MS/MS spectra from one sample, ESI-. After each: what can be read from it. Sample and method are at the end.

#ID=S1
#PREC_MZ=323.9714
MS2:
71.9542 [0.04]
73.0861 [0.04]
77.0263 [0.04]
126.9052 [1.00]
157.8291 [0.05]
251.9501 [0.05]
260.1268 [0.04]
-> Reads as inorganic or metal-containing ion. Retention time: 653 s. Energy setting: 37.

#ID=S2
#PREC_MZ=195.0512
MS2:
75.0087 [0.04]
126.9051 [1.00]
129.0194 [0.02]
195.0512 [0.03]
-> Ion formula C6H11O7-; adduct and structure open. Much of the strong signal is not assigned to this ion. The spectrum may be mixed. Retention time: 657 s. Energy setting: 37.

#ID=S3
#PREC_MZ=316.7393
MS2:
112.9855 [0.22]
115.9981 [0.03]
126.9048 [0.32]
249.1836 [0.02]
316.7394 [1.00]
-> Reads as inorganic or metal-containing ion. Retention time: 661 s. Energy setting: 37.

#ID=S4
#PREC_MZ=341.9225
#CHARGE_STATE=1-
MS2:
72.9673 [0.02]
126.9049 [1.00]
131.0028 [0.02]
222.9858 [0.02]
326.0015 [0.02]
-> Reads as inorganic or metal-containing ion. Retention time: 661 s. Energy setting: 37.

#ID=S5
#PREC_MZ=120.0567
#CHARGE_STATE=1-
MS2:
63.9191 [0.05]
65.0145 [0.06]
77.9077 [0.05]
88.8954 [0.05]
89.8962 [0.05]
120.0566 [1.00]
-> Ion formula probably C6H6N3-. Retention time: 661 s. Energy setting: 37.

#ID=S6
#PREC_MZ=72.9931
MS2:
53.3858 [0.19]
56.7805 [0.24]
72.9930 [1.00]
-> Ion formula probably C2HO3-. May be an in-source fragment. Retention time: 662 s. Energy setting: 37.

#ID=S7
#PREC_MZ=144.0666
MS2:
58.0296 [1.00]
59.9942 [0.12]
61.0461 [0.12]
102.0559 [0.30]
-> C6H10NO3-; most likely C6H11NO3 as [M-H]-. No structure assigned. Retention time: 663 s. Energy setting: 37.
Peak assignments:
102.0559 C4H8NO2- (C2H2O lost)
58.0296 C2H4NO- (C4H6O2 lost)
Ranked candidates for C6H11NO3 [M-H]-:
2-acetamidobutanoic acid, CCC(NC(C)=O)C(=O)O, p=13%
4-acetamidobutanoate, CC(=O)NCCCC(=O)O, p=10%
not listed, p=77%

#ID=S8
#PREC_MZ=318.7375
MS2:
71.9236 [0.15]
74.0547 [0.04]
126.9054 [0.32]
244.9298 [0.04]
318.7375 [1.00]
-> Reads as inorganic or metal-containing ion. Retention time: 663 s. Energy setting: 37.

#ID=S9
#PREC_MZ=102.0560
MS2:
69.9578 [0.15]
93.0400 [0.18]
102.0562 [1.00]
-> Ion formula probably C4H8NO2-. May be an in-source fragment. Retention time: 664 s. Energy setting: 37.

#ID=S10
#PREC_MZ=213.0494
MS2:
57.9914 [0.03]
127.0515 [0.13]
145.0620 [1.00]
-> Tentatively Glutamine, NC(=O)CCC(N)C(=O)O (C5H10N2O3, [M-H+HCOONa]-). This ion alone may not settle the call. Retention time: 665 s. Energy setting: 37.
Peak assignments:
145.0620 C5H9N2O3- (CHNaO2 lost)
127.0515 C5H7N2O2- (CH3NaO3 lost)

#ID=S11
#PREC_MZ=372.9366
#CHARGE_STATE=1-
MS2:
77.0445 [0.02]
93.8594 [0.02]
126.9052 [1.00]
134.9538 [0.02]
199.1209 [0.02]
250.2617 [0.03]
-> Reads as inorganic or metal-containing ion. Retention time: 666 s. Energy setting: 37.

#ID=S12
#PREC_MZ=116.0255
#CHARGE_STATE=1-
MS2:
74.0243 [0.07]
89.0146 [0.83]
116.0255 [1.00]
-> C6H2N3-; most likely C6H3N3 as [M-H]-. No structure assigned. The spectrum may be mixed. Retention time: 668 s. Energy setting: 37.
Ranked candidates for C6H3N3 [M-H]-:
prop-1-ene-1,1,3-tricarbonitrile, N#CCC=C(C#N)C#N, p=10%
1H-pyrrole-3,4-dicarbonitrile, N#Cc1c[nH]cc1C#N, p=4%
1H-pyrrole-2,3-dicarbonitrile, N#Cc1cc[nH]c1C#N, p=3%
not listed, p=83%

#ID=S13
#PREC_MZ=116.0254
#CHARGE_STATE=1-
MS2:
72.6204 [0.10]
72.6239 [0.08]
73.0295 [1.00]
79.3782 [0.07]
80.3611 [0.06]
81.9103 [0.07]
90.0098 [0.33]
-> Ion formula C6H2N3-; adduct and structure open. A better scan would help confirm this. Much of the strong signal is not assigned to this ion. Retention time: 670 s. Energy setting: 37.

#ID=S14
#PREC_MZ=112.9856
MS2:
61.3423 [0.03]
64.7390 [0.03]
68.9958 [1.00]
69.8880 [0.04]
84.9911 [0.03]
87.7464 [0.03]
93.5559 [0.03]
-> Ion formula C2F3O2-; adduct and structure open. May be an in-source fragment. Retention time: 671 s. Energy setting: 37.
Peak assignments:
68.9958 CF3- (CO2 lost)

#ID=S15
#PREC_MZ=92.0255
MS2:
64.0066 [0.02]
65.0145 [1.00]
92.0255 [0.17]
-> Ion formula C4H2N3-; adduct and structure open. Class: Organonitrogen compounds. May be an in-source fragment. Retention time: 673 s. Energy setting: 37.
Peak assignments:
92.0255 C4H2N3- (precursor)
65.0145 C3HN2- (HCN lost)

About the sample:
Source: Mus musculus
MS platform: Thermo Q Exactive Plus Orbitrap
Treatment: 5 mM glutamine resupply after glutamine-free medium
Time: 60 min after glutamine
Material: primary hepatocytes
Genotype: GLS2 knockout
This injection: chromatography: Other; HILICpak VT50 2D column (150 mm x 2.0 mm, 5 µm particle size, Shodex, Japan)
Dataset: GLS2KO vs WT mouse hepatocytes
